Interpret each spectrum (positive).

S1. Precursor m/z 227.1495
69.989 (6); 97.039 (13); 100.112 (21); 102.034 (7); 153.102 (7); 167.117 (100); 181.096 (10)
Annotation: No formula scored well. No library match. RT 342 s. CE 35.

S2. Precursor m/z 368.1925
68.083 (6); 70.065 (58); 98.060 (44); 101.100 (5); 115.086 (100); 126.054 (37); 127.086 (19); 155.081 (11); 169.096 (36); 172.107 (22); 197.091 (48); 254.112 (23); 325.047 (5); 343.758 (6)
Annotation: Likely formula C16H25N5O5 ([M+H]+, ion C16H26N5O5+). (p = 0.79). RT 345 s. CE 35.
Chance of each structure for C16H25N5O5 [M+H]+: CC(NC(=O)C1CCCN1C=O)C(=O)NCC(=O)N1CCCC1C(N)=O (in silico) 0.20; other 0.80
Fragment ions: 254.112 = C11H16N3O4+ (C5H10N2O lost); 197.091 = C9H13N2O3+ (C7H13N3O2 lost); 172.107 = C7H14N3O2+ (C9H12N2O3 lost); 169.096 = C8H13N2O2+ (C8H13N3O3 lost); 155.081 = C7H11N2O2+; 127.086 = C6H11N2O+; 126.054 = C6H8NO2+; 115.086 = C5H11N2O+; 98.060 = C5H8NO+; 70.065 = C4H8N+

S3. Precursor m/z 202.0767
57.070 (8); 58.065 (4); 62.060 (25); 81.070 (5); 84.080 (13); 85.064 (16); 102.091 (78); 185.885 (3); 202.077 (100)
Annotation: No formula scored well. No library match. The spectrum may be mixed. RT 349 s. CE 35.

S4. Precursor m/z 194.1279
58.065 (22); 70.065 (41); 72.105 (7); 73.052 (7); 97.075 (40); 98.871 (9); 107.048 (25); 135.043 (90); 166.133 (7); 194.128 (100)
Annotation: The ion is C10H16N3O+. (p = 0.95) The spectrum may be mixed. RT 346 s. CE 35.
Fragment ions: 194.128 = C10H16N3O+ (precursor); 166.133 = C9H16N3+ (CO lost); 107.048 = C7H7O+ (C3H9N3 lost); 97.075 = C5H9N2+ (C5H7NO lost); 70.065 = C4H8N+ (C6H8N2O lost); 58.065 = C3H8N+ (C7H8N2O lost)

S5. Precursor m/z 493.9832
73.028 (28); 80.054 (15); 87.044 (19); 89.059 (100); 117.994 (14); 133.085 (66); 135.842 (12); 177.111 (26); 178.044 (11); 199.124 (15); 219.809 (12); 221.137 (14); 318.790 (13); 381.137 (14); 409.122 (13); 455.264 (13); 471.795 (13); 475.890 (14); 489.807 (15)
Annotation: No formula scored well. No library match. The spectrum may be mixed. RT 351 s. CE 35.

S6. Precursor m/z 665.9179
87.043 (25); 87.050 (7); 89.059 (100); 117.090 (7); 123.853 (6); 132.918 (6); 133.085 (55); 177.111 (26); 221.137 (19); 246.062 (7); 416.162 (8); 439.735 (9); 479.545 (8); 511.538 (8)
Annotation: No formula scored well. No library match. The spectrum may be mixed. RT 348 s. CE 35.

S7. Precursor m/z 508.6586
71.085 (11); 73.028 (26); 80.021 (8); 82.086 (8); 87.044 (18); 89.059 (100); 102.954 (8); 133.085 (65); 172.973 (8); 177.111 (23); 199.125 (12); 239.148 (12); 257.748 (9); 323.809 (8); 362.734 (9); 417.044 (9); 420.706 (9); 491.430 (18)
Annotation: No formula scored well. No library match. The spectrum may be mixed. RT 344 s. CE 35.

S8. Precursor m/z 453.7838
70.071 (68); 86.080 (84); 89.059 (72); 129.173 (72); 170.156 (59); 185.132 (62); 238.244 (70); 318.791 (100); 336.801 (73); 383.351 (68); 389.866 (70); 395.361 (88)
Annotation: Likely inorganic or metal-containing ion. A better scan would help confirm this. (p = 0.78) The spectrum may be mixed. RT 349 s. CE 35.

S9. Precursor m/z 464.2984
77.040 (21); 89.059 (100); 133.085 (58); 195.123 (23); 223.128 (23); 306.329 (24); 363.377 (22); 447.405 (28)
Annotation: No formula scored well. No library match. The spectrum may be mixed. RT 340 s. CE 35.

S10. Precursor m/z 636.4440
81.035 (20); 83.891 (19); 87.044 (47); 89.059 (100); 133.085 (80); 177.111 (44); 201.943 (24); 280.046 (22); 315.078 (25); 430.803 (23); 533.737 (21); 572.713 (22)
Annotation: Formula candidates: C36H62NO8+ (score 0.50, explains 54%). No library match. The spectrum may be mixed. RT 349 s. CE 35.

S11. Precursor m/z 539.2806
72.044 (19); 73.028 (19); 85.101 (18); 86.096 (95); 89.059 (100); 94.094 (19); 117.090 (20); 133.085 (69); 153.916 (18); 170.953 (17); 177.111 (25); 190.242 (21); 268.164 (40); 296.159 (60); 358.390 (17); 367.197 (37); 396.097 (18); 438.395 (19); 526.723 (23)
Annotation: Best ion formula, uncertain: C24H39N6O8+. (p = 0.72) The spectrum may be mixed. RT 350 s. CE 35.
Fragment ions: 367.197 = C19H29NO6+•; 296.159 = C14H22N3O4+; 268.164 = C13H22N3O3+; 177.111 = C8H17O4+; 133.085 = C6H13O3+; 117.090 = C6H13O2+; 89.059 = C4H9O2+; 86.096 = C5H12N+; 85.101 = C6H13+; 73.028 = C3H5O2+; 72.044 = C3H6NO+

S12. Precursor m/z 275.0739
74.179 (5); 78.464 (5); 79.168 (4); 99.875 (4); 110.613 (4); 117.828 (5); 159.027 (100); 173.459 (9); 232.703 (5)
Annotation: The ion is C10H12N4NaO4+. A better scan would help confirm this. (p = 0.90). RT 346 s. CE 35.
Chance of each structure for C10H12N4O4 [M+Na]+: Deoxyinosine, O=c1[nH]cnc2c1ncn2C1CC(O)C(CO)O1 0.39; O=c1[nH]cnc2c1ncn2C1OC(CO)CC1O 0.03; Nebularine, OCC1OC(n2cnc3cncnc32)C(O)C1O 0.03; other 0.55
Fragment ions: 159.027 = C5H4N4NaO+ (C5H8O3 lost)

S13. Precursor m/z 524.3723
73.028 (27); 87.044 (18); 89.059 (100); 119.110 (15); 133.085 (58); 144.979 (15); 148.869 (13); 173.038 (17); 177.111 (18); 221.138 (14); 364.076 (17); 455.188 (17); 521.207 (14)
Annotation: No formula scored well. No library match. The spectrum may be mixed. RT 347 s. CE 35.

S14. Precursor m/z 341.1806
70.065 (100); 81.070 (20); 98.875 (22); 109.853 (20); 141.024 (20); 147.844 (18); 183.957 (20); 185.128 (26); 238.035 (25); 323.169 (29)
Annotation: Best ion formula, uncertain: C15H25N4O5+. Another ion of the same compound would help confirm this. (p = 0.56). RT 344 s. CE 35.
Fragment ions: 323.169 = C15H23N4O4+ (H2O lost); 185.128 = C9H17N2O2+ (C6H8N2O3 lost); 81.070 = C6H9+; 70.065 = C4H8N+

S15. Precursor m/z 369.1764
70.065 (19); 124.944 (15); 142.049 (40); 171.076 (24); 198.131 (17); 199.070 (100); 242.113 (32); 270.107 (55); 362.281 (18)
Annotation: No formula scored well. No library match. RT 353 s. CE 35.

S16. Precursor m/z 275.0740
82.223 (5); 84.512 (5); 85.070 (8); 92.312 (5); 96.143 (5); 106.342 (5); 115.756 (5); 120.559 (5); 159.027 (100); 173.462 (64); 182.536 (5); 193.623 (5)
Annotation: The ion is C10H12N4NaO4+. A better scan would help confirm this. (p = 0.90). RT 343 s. CE 35.
Chance of each structure for C10H12N4O4 [M+Na]+: Deoxyinosine, O=c1[nH]cnc2c1ncn2C1CC(O)C(CO)O1 0.39; O=c1[nH]cnc2c1ncn2C1OC(CO)CC1O 0.03; Nebularine, OCC1OC(n2cnc3cncnc32)C(O)C1O 0.03; other 0.55
Fragment ions: 159.027 = C5H4N4NaO+ (C5H8O3 lost)

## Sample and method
Organism or sample type: Homo sapiens
Mass spectrometer: Obitrap ID-X Tribrid
Study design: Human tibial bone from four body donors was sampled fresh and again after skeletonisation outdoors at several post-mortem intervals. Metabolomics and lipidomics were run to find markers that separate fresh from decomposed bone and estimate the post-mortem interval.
Sample: time: 790 days post-mortem; material: tibial bone; decomposition stage: Skeletonised; method: HILIC, positive ESI, metabolomics; clinical group: deceased body donor
Title: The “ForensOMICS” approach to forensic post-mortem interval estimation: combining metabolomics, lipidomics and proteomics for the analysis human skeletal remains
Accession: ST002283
